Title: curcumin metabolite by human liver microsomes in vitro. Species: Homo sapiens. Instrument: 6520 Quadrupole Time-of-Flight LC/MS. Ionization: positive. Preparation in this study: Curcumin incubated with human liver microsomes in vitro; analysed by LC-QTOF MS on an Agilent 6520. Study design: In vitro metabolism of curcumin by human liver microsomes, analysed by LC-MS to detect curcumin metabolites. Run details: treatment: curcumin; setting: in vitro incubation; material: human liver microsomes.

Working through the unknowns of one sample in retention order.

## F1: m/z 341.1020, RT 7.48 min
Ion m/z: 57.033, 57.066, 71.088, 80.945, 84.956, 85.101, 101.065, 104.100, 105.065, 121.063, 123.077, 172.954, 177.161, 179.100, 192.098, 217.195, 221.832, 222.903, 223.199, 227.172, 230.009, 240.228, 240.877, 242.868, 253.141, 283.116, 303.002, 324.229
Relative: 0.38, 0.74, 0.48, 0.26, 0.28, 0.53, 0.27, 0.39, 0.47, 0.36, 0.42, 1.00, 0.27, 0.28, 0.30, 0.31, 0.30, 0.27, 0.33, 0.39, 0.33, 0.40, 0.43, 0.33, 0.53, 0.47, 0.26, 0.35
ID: Fragments with one fitting formula: 105.065 C3H9N2O2+, 85.101 C6H13+, 57.033 C3H5O+. No confident formula. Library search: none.

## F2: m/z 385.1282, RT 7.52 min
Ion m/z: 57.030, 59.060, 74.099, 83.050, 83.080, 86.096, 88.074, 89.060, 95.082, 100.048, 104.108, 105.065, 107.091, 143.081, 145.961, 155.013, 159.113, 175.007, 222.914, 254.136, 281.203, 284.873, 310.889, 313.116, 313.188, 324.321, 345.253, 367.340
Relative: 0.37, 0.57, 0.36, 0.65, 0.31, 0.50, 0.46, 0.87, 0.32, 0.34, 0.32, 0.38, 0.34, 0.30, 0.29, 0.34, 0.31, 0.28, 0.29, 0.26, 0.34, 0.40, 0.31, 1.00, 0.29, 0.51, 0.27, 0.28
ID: Best ion formula, uncertain: C14H21N6O5S+. This spectrum alone may not be enough to confirm it.

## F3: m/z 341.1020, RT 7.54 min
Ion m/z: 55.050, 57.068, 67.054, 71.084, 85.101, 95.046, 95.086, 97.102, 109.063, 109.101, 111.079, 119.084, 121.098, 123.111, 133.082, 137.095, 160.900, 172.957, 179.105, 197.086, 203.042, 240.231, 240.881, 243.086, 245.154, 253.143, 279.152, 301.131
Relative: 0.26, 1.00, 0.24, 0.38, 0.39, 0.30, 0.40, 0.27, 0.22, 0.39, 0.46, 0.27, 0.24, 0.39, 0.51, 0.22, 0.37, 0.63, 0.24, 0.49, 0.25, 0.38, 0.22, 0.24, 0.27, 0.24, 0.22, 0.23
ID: Fragments with one fitting formula: 109.101 C8H13+, 95.086 C7H11+, 85.101 C6H13+, 71.084 C5H11+, 67.054 C5H7+. No confident formula. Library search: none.

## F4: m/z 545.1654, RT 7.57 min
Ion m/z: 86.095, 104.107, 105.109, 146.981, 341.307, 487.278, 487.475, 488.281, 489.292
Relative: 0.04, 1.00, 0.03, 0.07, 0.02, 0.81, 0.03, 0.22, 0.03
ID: Best ion formula, uncertain: C27H29O12+. This spectrum alone may not be enough to confirm it. Some main peaks are unassigned, so the spectrum may be mixed.

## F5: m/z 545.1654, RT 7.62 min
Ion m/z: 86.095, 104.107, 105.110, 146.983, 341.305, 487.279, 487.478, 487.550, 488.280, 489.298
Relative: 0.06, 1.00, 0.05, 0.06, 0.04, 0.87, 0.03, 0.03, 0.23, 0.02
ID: Fragments with one fitting formula: 104.107 C5H14NO+, 86.095 C5H12N+. No confident formula. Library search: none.

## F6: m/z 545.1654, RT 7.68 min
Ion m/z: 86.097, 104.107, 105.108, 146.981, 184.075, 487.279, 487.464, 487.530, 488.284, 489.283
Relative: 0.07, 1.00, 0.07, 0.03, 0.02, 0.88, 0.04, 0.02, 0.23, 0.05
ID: Best ion formula, uncertain: C27H29O12+. This spectrum alone may not be enough to confirm it. Some main peaks are unassigned, so the spectrum may be mixed.

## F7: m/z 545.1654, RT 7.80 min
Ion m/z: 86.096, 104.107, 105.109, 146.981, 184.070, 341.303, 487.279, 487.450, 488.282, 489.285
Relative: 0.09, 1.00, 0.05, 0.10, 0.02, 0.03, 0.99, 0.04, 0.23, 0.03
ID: Fragments with one fitting formula: 104.107 C5H14NO+, 86.096 C5H12N+. No confident formula. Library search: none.

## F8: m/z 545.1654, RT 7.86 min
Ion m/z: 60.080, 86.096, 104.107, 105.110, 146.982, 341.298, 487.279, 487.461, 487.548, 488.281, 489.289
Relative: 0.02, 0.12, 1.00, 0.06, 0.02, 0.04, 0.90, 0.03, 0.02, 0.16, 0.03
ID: Fragments with one fitting formula: 104.107 C5H14NO+, 86.096 C5H12N+. No confident formula. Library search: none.

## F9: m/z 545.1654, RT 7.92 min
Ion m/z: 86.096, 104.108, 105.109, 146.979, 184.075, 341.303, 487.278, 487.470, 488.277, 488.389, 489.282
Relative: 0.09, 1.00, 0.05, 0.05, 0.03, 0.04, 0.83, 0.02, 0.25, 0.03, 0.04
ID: Fragments with one fitting formula: 104.108 C5H14NO+, 86.096 C5H12N+. No confident formula. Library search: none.

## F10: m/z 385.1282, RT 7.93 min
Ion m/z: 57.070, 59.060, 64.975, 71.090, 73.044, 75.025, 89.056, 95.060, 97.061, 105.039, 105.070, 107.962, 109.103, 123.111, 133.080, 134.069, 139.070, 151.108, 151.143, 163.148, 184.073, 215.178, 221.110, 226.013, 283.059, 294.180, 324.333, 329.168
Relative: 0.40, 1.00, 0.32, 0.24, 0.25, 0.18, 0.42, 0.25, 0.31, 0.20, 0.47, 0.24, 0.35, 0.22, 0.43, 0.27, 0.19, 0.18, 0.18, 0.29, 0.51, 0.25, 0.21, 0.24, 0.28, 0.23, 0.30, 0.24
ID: Fragments with one fitting formula: 163.148 C12H19+, 105.070 C8H9+, 95.060 C5H7N2+, 59.060 C2H7N2+, 57.070 C4H9+. No confident formula. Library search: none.

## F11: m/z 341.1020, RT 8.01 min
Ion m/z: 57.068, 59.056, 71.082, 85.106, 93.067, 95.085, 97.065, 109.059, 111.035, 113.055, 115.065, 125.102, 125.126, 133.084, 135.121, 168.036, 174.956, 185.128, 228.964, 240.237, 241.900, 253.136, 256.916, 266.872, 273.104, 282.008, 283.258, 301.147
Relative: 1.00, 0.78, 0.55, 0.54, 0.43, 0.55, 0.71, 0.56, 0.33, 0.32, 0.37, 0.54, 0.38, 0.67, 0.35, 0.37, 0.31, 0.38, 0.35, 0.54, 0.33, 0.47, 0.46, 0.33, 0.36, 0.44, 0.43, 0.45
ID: Fragments with one fitting formula: 97.065 C6H9O+, 95.085 C7H11+. No confident formula. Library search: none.

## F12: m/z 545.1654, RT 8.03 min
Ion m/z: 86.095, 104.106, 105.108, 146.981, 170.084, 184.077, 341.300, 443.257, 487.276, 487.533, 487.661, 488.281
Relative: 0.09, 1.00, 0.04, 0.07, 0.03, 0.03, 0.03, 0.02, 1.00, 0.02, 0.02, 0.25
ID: Fragments with one fitting formula: 104.106 C5H14NO+, 86.095 C5H12N+. No confident formula. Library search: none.

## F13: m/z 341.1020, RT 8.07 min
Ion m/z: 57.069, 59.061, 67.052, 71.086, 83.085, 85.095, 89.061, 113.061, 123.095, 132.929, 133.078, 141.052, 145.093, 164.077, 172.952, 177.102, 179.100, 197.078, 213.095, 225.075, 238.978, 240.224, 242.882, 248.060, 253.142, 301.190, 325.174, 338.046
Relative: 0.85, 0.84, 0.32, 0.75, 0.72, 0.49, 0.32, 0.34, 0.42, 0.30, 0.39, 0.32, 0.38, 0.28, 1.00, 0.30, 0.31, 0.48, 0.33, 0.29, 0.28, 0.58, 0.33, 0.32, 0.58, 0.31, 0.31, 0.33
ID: Fragments with one fitting formula: 83.085 C6H11+, 71.086 C5H11+, 59.061 C2H7N2+, 57.069 C4H9+. No confident formula. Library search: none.

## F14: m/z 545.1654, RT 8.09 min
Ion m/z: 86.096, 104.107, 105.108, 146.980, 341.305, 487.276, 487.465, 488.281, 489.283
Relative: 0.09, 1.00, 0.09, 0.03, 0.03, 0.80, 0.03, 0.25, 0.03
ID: Fragments with one fitting formula: 104.107 C5H14NO+, 86.096 C5H12N+. No confident formula. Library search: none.

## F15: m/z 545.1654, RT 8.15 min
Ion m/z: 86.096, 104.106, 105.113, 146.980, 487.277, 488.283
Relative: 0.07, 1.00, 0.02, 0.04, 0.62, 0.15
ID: Best ion formula, uncertain: C27H29O12+. This spectrum alone may not be enough to confirm it. Some main peaks are unassigned, so the spectrum may be mixed.
